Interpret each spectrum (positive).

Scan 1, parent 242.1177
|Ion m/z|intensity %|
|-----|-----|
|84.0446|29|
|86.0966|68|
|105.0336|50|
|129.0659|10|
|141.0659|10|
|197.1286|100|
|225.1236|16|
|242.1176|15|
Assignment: Ion formula probably C15H16NO2+. Retention 1.2 min.

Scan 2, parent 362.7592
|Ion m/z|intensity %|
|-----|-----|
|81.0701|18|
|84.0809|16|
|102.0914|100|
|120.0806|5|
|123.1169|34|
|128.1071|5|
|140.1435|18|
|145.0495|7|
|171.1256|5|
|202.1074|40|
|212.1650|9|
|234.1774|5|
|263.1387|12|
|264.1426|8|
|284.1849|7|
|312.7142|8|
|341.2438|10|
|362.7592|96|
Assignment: Small ions: 140.1435 C9H18N+, 128.1071 C7H14NO+, 123.1169 C9H15+, 120.0806 C8H10N+, 102.0914 C5H12NO+, 84.0809 C5H10N+, 81.0701 C6H9+. Commonly read as 84.0809 (lysine or pipecolate immonium), though other structures fit. No formula scored well. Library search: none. Retention 2.1 min.

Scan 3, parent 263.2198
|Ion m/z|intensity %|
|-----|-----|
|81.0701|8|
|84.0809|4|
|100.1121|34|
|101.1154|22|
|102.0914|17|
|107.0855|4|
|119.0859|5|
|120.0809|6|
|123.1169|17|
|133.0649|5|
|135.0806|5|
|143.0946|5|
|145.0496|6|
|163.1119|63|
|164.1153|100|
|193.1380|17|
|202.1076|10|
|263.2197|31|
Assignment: Composition C17H28NO+; not identified further. The selected precursor is its M+1 isotope peak. Retention 3.3 min.

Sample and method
Sample origin: Homo sapiens
Instrument: Q Exactive
Study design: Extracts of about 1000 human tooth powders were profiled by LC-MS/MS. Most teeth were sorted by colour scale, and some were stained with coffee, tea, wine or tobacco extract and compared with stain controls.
Extract: methanol-water (1:1)
Method: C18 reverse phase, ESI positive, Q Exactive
Material: tooth powder
Clinical group: no disease reported
Data set: phase2 1000 teeth
